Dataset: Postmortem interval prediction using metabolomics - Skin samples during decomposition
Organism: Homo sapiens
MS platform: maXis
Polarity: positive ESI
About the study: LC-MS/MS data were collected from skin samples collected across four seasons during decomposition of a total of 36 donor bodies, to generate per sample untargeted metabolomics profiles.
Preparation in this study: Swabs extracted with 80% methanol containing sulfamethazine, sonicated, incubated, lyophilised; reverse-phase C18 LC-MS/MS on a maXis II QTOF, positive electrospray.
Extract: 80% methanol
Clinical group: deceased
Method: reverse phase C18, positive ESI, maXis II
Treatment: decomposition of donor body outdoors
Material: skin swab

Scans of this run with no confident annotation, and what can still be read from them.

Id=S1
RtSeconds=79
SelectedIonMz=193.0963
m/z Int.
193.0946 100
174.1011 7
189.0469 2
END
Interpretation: Ion formula C8H14N2NaO2+; adduct and structure open. This ion alone may not settle the call.

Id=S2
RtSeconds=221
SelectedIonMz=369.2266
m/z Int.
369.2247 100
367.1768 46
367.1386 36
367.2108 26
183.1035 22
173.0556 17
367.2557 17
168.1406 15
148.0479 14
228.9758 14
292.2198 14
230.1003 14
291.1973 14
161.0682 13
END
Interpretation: No formula scored well. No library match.

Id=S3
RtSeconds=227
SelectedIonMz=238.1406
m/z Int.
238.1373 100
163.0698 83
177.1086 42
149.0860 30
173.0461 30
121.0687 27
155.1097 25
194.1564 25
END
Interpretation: Ion formula C11H21NNaO3+; adduct and structure open. This ion alone may not settle the call.

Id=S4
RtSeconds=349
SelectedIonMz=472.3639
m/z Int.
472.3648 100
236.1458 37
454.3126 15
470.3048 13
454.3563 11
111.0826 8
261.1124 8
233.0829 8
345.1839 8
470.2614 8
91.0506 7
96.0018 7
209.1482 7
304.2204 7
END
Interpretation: Losses from the precursor: H2O to 454.3563. No formula scored well. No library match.

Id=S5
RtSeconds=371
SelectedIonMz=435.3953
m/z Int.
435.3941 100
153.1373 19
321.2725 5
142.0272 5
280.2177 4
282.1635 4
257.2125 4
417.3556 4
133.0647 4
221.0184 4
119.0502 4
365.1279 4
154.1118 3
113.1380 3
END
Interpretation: Ranked ion formulas (unconfirmed): C27H51N2O2+ (score 0.09, explains 40%). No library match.

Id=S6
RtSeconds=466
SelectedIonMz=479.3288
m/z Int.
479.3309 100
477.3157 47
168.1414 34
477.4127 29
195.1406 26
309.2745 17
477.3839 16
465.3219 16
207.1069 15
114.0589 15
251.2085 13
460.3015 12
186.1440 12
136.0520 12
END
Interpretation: No formula scored well. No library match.

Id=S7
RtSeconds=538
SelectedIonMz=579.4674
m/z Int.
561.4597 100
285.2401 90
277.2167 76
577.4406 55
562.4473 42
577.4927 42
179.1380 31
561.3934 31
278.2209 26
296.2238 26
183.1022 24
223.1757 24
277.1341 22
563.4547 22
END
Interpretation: Losses from the precursor: NH3 to 562.4473, H2O to 561.4597. No formula scored well. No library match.

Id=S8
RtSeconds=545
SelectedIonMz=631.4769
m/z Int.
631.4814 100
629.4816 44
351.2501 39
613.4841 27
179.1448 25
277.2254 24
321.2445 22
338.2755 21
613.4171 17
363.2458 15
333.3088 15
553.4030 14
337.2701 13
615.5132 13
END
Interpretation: No formula scored well. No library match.

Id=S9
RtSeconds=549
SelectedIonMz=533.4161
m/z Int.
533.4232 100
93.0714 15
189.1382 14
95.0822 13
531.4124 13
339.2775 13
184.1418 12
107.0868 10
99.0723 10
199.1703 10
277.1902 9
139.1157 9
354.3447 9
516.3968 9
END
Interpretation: Small ions: 107.0868 C8H11+, 93.0714 C7H9+. No formula scored well. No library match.
